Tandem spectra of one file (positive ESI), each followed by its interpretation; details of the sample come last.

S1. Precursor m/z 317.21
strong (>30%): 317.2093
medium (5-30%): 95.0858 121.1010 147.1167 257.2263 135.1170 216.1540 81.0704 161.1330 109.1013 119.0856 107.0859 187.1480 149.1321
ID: By mass alone: 161.1330 C12H17+, 149.1321 C11H17+, 119.0856 C9H11+, 109.1013 C8H13+, 107.0859 C8H11+, 95.0858 C7H11+, 81.0704 C6H9+. Retention time: 5.9 min.

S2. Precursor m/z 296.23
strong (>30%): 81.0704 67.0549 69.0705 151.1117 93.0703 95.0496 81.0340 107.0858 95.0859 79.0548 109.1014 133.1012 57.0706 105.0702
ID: Composition C18H31O3+; not identified further. What was isolated is the M+1 isotope of that ion. Estimated probability 0.98. Retention time: 6.0 min.

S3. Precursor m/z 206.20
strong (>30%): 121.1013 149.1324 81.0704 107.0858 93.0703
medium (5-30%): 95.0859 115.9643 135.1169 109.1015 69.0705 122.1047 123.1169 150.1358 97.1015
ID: No annotation. Retention time: 6.0 min.

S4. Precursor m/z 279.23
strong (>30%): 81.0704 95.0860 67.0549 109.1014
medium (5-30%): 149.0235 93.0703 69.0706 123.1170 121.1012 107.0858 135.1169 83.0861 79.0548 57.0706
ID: By mass alone: 83.0861 C6H11+, 79.0548 C6H7+, 69.0706 C5H9+, 67.0549 C5H7+. Retention time: 6.0 min.

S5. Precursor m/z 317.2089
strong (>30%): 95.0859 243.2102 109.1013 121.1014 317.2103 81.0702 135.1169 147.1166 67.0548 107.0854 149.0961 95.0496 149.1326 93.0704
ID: By mass alone: 149.1326 C11H17+, 149.0961 C10H13O+, 109.1013 C8H13+, 107.0854 C8H11+, 95.0859 C7H11+, 95.0496 C6H7O+, 93.0704 C7H9+, 81.0702 C6H9+, 67.0548 C5H7+. Retention time: 6.0 min.

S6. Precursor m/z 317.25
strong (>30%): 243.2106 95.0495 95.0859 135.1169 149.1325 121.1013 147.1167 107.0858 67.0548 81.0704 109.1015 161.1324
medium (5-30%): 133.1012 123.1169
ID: By mass alone: 109.1015 C8H13+, 107.0858 C8H11+, 95.0859 C7H11+, 95.0495 C6H7O+, 81.0704 C6H9+, 67.0548 C5H7+. Retention time: 6.0 min.

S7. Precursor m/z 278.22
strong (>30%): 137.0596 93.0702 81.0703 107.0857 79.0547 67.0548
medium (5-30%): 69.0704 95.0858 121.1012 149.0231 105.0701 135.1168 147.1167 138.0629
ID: Composition C18H29O2+; not identified further. Class: Fatty Acyls. What was isolated is the M+1 isotope of that ion. Estimated probability 0.97. Retention time: 6.0 min.

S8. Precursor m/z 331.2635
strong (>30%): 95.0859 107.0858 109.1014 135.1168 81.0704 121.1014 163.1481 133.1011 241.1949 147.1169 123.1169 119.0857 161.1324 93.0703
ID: By mass alone: 163.1481 C12H19+, 161.1324 C12H17+, 119.0857 C9H11+, 109.1014 C8H13+, 107.0858 C8H11+, 95.0859 C7H11+, 93.0703 C7H9+, 81.0704 C6H9+. Retention time: 6.1 min.

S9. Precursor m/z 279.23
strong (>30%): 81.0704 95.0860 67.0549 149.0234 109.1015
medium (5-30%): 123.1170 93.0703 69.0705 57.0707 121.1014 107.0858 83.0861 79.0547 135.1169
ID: By mass alone: 83.0861 C6H11+, 79.0547 C6H7+, 69.0705 C5H9+, 67.0549 C5H7+. Retention time: 6.1 min.

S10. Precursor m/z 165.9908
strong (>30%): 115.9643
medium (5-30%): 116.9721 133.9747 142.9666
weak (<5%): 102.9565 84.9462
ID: Reads as inorganic or metal-containing ion. Estimated probability 0.80. Retention time: 6.1 min.

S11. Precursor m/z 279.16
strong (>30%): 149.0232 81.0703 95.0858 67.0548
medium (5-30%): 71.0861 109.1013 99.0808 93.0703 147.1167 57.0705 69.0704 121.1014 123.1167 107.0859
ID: By mass alone: 109.1013 C8H13+, 107.0859 C8H11+, 99.0808 C6H11O+, 95.0858 C7H11+, 93.0703 C7H9+, 81.0703 C6H9+, 71.0861 C5H11+, 69.0704 C5H9+, 67.0548 C5H7+, 57.0705 C4H9+. Retention time: 6.1 min.

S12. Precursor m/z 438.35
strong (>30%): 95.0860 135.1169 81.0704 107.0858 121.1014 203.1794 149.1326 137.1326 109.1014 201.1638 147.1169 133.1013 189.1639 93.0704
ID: By mass alone: 149.1326 C11H17+, 137.1326 C10H17+, 109.1014 C8H13+, 107.0858 C8H11+, 95.0860 C7H11+, 93.0704 C7H9+, 81.0704 C6H9+. Retention time: 6.1 min.

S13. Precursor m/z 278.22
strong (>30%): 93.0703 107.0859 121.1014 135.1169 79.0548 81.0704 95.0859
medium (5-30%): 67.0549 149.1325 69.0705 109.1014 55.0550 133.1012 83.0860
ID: Ion formula probably C18H29O2+. What was isolated is the M+1 isotope of that ion. Estimated probability 0.77. Retention time: 6.2 min.

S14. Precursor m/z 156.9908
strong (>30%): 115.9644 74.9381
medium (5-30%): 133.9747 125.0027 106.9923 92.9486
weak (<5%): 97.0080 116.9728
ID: Reads as inorganic or metal-containing ion. This scan alone may not settle the call. Estimated probability 0.78. Retention time: 6.2 min.

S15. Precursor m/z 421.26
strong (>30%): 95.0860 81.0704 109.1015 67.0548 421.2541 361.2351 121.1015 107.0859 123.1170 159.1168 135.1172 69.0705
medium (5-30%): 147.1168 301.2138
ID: By mass alone: 159.1168 C12H15+, 109.1015 C8H13+, 107.0859 C8H11+, 95.0860 C7H11+, 81.0704 C6H9+, 69.0705 C5H9+, 67.0548 C5H7+. Retention time: 6.2 min.

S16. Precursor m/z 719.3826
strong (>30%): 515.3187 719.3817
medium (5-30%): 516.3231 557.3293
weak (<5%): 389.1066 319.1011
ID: Unknown. Retention time: 6.2 min.

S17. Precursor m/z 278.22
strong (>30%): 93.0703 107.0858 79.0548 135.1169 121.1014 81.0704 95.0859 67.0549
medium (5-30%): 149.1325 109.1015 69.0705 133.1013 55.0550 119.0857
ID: Ion formula probably C18H29O2+. What was isolated is the M+1 isotope of that ion. Estimated probability 0.74. Retention time: 6.2 min.

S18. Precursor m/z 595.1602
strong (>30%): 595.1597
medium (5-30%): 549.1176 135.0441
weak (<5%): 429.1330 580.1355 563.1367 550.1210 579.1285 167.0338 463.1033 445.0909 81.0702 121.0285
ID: Unassigned. Retention time: 6.2 min.

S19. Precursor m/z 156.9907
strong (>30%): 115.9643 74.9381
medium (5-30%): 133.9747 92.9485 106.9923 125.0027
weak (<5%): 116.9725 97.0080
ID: Reads as inorganic or metal-containing ion. Estimated probability 0.80. Retention time: 6.2 min.

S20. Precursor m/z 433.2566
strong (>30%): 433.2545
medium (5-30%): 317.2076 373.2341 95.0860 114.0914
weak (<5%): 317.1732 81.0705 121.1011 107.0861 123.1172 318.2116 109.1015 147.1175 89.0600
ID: By mass alone: 114.0914 C6H12NO+, 109.1015 C8H13+, 107.0861 C8H11+, 95.0860 C7H11+, 89.0600 C4H9O2+, 81.0705 C6H9+. Retention time: 6.2 min.

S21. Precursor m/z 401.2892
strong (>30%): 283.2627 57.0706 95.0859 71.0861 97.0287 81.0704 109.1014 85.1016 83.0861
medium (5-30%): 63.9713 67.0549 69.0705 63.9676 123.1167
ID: By mass alone: 109.1014 C8H13+, 97.0287 C5H5O2+, 95.0859 C7H11+, 85.1016 C6H13+, 83.0861 C6H11+, 81.0704 C6H9+, 71.0861 C5H11+, 69.0705 C5H9+, 67.0549 C5H7+, 57.0706 C4H9+. Retention time: 6.3 min.

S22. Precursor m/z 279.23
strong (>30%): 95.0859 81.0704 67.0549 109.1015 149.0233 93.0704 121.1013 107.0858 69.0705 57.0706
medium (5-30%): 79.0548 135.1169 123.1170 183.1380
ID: By mass alone: 79.0548 C6H7+, 69.0705 C5H9+, 67.0549 C5H7+. Retention time: 6.3 min.

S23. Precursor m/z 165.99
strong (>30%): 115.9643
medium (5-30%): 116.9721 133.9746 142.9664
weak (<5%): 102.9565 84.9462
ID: Reads as inorganic or metal-containing ion. Estimated probability 0.80. Retention time: 6.3 min.

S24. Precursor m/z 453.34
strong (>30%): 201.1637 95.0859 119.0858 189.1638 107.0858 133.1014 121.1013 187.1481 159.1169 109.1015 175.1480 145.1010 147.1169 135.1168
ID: By mass alone: 159.1169 C12H15+, 145.1010 C11H13+, 119.0858 C9H11+, 109.1015 C8H13+, 107.0858 C8H11+, 95.0859 C7H11+. Retention time: 6.3 min.

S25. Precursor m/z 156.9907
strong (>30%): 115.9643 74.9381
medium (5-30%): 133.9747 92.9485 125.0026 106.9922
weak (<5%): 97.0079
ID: Reads as inorganic or metal-containing ion. Estimated probability 0.80. Retention time: 6.3 min.

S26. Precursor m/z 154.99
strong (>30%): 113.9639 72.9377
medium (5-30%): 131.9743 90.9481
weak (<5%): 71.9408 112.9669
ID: Reads as inorganic or metal-containing ion. Estimated probability 0.80. Retention time: 6.3 min.

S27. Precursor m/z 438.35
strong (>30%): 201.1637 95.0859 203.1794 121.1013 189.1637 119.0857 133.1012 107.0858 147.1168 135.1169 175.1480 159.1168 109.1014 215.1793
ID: By mass alone: 159.1168 C12H15+, 119.0857 C9H11+, 109.1014 C8H13+, 107.0858 C8H11+, 95.0859 C7H11+. Retention time: 6.3 min.

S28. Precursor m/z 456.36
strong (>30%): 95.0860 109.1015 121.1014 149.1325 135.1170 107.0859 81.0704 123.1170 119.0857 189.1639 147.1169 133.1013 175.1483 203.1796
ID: By mass alone: 149.1325 C11H17+, 119.0857 C9H11+, 109.1015 C8H13+, 107.0859 C8H11+, 95.0860 C7H11+, 81.0704 C6H9+. Retention time: 6.3 min.

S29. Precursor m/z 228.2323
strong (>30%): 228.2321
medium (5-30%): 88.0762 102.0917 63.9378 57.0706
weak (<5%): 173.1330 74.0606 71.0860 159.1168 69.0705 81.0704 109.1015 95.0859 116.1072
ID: By mass alone: 116.1072 C6H14NO+, 102.0917 C5H12NO+, 88.0762 C4H10NO+, 74.0606 C3H8NO+, 71.0860 C5H11+, 69.0705 C5H9+. Retention time: 6.3 min.

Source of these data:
Source: Euphorbiaceae
Acquired on: Q-Exactive Plus
Preparation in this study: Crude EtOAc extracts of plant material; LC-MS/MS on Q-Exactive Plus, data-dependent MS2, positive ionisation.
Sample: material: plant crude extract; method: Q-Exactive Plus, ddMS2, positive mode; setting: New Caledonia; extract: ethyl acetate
Data set: New Caledonian Euphorbiaceae part2
Accession: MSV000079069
